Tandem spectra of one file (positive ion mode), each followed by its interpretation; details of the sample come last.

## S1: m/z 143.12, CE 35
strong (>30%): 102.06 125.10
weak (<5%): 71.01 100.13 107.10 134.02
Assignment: Best ion formula, uncertain: C7H15N2O+. The spectrum may be mixed. Retention 927 s.

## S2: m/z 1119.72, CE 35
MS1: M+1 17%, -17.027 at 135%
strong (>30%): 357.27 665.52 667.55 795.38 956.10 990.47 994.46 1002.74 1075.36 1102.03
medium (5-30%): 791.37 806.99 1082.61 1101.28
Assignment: Best ion formula, uncertain: C60H95N8O12+. Another ion of the same compound would help confirm this. Retention 1619 s.

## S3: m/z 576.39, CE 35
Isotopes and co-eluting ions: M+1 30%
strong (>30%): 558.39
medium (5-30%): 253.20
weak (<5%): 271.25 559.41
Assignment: Best ion formula, uncertain: C33H54NO7+. Retention 1314 s.

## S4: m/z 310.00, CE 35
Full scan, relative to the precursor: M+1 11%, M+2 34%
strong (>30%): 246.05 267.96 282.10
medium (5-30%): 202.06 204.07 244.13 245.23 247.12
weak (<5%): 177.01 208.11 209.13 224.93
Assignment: Reads as inorganic or metal-containing ion. This scan alone may not settle the call. Retention 337 s.

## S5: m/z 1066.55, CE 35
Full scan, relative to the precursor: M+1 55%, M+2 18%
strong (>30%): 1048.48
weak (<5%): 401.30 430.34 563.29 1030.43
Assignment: Best ion formula, uncertain: C50H84NO23+. Retention 1089 s.

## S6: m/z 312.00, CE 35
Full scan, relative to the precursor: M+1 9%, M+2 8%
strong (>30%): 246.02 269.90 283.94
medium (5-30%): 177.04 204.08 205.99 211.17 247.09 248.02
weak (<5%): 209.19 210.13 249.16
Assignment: Reads as inorganic or metal-containing ion. This scan alone may not settle the call. Retention 265 s.

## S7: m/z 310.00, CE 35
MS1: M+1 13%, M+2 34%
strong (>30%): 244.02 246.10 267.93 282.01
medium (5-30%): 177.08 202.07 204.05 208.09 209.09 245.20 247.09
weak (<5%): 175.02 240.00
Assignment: Reads as inorganic or metal-containing ion. This scan alone may not settle the call. Retention 368 s.

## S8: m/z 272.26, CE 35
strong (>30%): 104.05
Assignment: The ion is C16H34NO2+. This scan alone may not settle the call. Retention 1994 s.

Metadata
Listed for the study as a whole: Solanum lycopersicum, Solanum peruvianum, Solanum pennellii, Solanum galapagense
MS platform: LTQ-FT (Thermo Fisher Scientific)
Run details: tissue: fruit; cultivar: LA3858; organism: Solanum peruvianum
Data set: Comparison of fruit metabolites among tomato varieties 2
